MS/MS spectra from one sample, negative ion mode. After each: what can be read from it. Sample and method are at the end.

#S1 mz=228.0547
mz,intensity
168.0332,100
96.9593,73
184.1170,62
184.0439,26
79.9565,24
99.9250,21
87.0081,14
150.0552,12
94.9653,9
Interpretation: C6H14NO6S-; most likely C4H11NO4S as [M+CH3COO]-. No structure assigned. Estimated probability 0.72. The spectrum may be mixed. RT = 1.5 min CE 57.
Ranked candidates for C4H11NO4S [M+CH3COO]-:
[2-(dimethylamino)ethoxy]sulfonic acid, CN(C)CCOS(=O)(=O)O 0.10
(2-amino-2-methylpropyl) hydrogen sulfate, CC(C)(N)COS(=O)(=O)O 0.04
2-(ethylamino)ethyl hydrogen sulfate, CCNCCOS(=O)(=O)O 0.03
something else 0.83
Peak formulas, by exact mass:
87.0081 C3H3O3-
96.9593 HO4S-
168.0332 C4H10NO4S- (loss of C2H4O2)

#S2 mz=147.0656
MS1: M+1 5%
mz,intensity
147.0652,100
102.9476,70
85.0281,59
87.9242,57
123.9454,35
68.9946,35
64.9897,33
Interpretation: Composition C6H11O4-; not identified further. This scan alone may not settle the call. Some main peaks are unassigned, so the spectrum may be mixed. RT = 1.5 min CE 57.

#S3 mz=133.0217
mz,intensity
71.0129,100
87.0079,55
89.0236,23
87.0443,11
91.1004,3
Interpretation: No annotation. The spectrum may be mixed. RT = 1.5 min CE 57.

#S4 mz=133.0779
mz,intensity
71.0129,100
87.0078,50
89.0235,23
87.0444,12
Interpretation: No confident match or formula. The spectrum may be mixed. RT = 1.5 min CE 57.

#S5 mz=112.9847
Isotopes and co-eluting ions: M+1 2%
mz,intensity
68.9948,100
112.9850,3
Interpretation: [M-H]- of C2HF3O2, probably Trifluoroacetic acid, O=C(O)C(F)(F)F. Class: Carboxylic acids and derivatives. This scan alone may not settle the call. Estimated probability 0.77. RT = 1.5 min CE 57.
Ranked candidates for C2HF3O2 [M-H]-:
Trifluoroacetic acid, O=C(O)C(F)(F)F 0.77
something else 0.23
Peak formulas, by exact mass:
68.9948 CF3- (loss of CO2)
112.9850 precursor

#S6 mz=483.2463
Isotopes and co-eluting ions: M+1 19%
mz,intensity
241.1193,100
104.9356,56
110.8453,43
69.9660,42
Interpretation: Best ion formula, uncertain: C22H35N4O8-. This scan alone may not settle the call. Some main peaks are unassigned, so the spectrum may be mixed. RT = 1.5 min CE 57.

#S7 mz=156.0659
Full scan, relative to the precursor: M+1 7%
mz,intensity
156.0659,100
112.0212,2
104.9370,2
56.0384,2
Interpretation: Best ion formula, uncertain: C7H10NO3-. This scan alone may not settle the call. RT = 1.5 min CE 57.

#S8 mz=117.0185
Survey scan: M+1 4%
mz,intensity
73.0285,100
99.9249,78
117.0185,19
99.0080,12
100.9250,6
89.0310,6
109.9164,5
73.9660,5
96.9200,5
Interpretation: [M-H]- of C4H6O4, probably Succinic acid, O=C(O)CCC(=O)O. Estimated probability 0.75. RT = 1.5 min CE 57.
Ranked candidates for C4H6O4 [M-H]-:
Succinic acid, O=C(O)CCC(=O)O 0.75
something else 0.25
Peak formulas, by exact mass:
73.0285 C3H5O2- (loss of CO2)
99.0080 C4H3O3- (loss of H2O)
117.0185 precursor

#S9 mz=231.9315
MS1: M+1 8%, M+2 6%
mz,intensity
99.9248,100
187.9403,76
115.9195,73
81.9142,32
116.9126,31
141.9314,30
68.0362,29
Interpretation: Reads as inorganic or metal-containing ion. Estimated probability 0.65. RT = 1.5 min CE 57.

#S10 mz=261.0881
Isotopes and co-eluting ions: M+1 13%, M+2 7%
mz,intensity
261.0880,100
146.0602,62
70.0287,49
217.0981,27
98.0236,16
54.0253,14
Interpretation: Tentatively O=C(O)CC1NC(=O)C(Cc2ccccc2)NC1=O or a related isomer (C13H14N2O4, [M-H]-). Class: Carboxylic acids and derivatives. Estimated probability 0.66. RT = 1.5 min CE 57.
Ranked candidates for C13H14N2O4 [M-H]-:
O=C(O)CC1NC(=O)C(Cc2ccccc2)NC1=O 0.66
6-amino-3-benzyl-1,4-oxazocane-2,5,8-trione, NC1CC(=O)OC(=O)C(Cc2ccccc2)NC1=O 0.05
something else 0.29
Peak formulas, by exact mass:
70.0287 C3H4NO-
98.0236 C4H4NO2-
146.0602 C9H8NO-
217.0981 C12H13N2O2- (loss of CO2)
261.0880 precursor

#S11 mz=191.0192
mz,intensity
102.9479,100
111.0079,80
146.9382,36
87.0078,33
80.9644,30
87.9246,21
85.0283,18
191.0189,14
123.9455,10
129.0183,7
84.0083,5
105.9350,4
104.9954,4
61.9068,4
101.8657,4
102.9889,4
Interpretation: [M-H]- of C6H8O7, probably Citric acid, O=C(O)CC(O)(CC(=O)O)C(=O)O. Some main peaks are unassigned, so the spectrum may be mixed. The spectrum may be mixed. RT = 1.5 min CE 57.

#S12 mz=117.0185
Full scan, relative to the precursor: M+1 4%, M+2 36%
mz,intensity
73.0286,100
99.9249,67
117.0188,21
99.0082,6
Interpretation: [M-H]- of C4H6O4, probably Succinic acid, O=C(O)CCC(=O)O. Estimated probability 0.75. RT = 1.6 min CE 57.
Ranked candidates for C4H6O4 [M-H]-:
Succinic acid, O=C(O)CCC(=O)O 0.75
something else 0.25
Peak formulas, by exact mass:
73.0286 C3H5O2- (loss of CO2)
99.0082 C4H3O3- (loss of H2O)
117.0188 precursor

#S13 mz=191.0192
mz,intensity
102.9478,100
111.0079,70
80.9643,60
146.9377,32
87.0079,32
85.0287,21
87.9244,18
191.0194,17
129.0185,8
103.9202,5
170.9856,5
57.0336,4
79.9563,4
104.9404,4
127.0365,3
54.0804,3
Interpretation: [M-H]- of C6H8O7, probably Citric acid, O=C(O)CC(O)(CC(=O)O)C(=O)O. Some main peaks are unassigned, so the spectrum may be mixed. The spectrum may be mixed. RT = 1.6 min CE 57.

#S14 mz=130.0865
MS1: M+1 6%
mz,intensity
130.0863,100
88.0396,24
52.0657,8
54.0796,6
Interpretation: C6H12NO2-; most likely C6H13NO2 as [M-H]-. No structure assigned. Estimated probability 0.81. RT = 1.6 min CE 57.
Peak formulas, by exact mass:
88.0396 C3H6NO2- (loss of C3H6)
130.0863 precursor

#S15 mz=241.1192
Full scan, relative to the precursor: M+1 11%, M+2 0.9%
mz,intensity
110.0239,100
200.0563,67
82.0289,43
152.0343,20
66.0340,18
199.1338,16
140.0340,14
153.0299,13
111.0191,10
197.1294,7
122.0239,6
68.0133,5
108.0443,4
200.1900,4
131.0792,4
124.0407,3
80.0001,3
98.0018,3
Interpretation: C11H17N2O4-; most likely C11H18N2O4 as [M-H]-. No structure assigned. Estimated probability 0.86. RT = 1.6 min CE 57.
Peak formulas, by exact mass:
66.0340 C4H4N-
68.0133 C3H2NO-
82.0289 C4H4NO-
108.0443 C6H6NO-
110.0239 C5H4NO2-
111.0191 C4H3N2O2-
122.0239 C6H4NO2-
140.0340 C6H6NO3-
152.0343 C7H6NO3- (loss of C4H11NO)
153.0299 C6H5N2O3- (loss of C5H12O)
197.1294 C10H17N2O2- (loss of CO2)

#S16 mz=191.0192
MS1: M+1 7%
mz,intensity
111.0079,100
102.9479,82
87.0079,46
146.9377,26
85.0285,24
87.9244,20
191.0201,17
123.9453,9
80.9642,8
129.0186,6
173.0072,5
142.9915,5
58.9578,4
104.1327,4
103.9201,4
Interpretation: [M-H]- of C6H8O7, probably Citric acid, O=C(O)CC(O)(CC(=O)O)C(=O)O. Class: Carboxylic acids and derivatives. Estimated probability 0.87. RT = 1.7 min CE 57.
Ranked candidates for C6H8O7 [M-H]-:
Citric acid, O=C(O)CC(O)(CC(=O)O)C(=O)O 0.87
something else 0.13
Peak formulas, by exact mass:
85.0285 C4H5O2-
87.0079 C3H3O3-
111.0079 C5H3O3- (loss of CH4O4)
129.0186 C5H5O4- (loss of CH2O3)
173.0072 C6H5O6- (loss of H2O)
191.0201 precursor

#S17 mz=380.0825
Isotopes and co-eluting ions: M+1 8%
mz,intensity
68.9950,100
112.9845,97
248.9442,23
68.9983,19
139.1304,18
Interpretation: [M+CF3COO]- of C10H13N5O4, probably Adenosine, Nc1ncnc2c1ncn2C1OC(CO)C(O)C1O. Another ion of the same compound would help confirm this. Estimated probability 0.73. RT = 1.7 min CE 57.
Peak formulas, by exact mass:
68.9950 CF3-
112.9845 C2F3O2-

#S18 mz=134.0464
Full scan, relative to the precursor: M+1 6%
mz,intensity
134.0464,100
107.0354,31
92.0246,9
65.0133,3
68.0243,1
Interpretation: [M-H]- of C5H5N5; best candidate, uncertain: Adenine, Nc1nc[nH]c2ncnc1-2. This scan alone may not settle the call. Estimated probability 0.61. RT = 1.7 min CE 57.
Ranked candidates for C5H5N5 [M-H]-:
Adenine, Nc1nc[nH]c2ncnc1-2 0.61
something else 0.39
Peak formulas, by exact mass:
65.0133 C3HN2- (loss of C2H3N3)
92.0246 C4H2N3- (loss of CH2N2)
107.0354 C4H3N4- (loss of HCN)
134.0464 precursor

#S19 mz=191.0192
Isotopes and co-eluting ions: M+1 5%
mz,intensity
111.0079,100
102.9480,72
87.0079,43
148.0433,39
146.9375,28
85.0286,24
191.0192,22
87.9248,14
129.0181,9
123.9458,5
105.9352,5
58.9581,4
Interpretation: [M-H]- of C6H8O7, probably Citric acid, O=C(O)CC(O)(CC(=O)O)C(=O)O. Class: Carboxylic acids and derivatives. Estimated probability 0.86. RT = 1.8 min CE 57.
Ranked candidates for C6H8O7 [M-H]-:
Citric acid, O=C(O)CC(O)(CC(=O)O)C(=O)O 0.86
something else 0.14
Peak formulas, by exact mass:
85.0286 C4H5O2-
87.0079 C3H3O3-
111.0079 C5H3O3- (loss of CH4O4)
129.0181 C5H5O4- (loss of CH2O3)
191.0192 precursor

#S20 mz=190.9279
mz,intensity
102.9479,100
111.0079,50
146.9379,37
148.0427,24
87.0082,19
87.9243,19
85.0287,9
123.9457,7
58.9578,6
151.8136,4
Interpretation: Reads as inorganic or metal-containing ion. Estimated probability 0.80. The spectrum may be mixed. RT = 1.8 min CE 57.

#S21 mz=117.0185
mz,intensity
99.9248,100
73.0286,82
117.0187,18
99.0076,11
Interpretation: [M-H]- of C4H6O4, probably Succinic acid, O=C(O)CCC(=O)O. RT = 1.8 min CE 57.

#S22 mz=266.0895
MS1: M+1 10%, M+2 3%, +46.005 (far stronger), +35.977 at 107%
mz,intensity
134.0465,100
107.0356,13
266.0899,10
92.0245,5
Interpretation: [M-H]- of C10H13N5O4, probably Adenosine, Nc1ncnc2c1ncn2C1OC(CO)C(O)C1O. Estimated probability 0.78. RT = 1.8 min CE 57.
Ranked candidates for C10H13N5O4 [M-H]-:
Adenosine, Nc1ncnc2c1ncn2C1OC(CO)C(O)C1O 0.78
something else 0.22
Peak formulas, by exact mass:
92.0245 C4H2N3-
134.0465 C5H4N5- deprotonated adenine
266.0899 precursor

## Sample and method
Mass spectrometer: Thermo Q Exactive HF hybrid Orbitrap
Treatment: Midazolamhydrochloride
Run type: medium control
Material: bacterial growth medium
Dose: 20 µM
Medium: Brain Heart Infusion
This injection: sample source: bacterial growth media
Project: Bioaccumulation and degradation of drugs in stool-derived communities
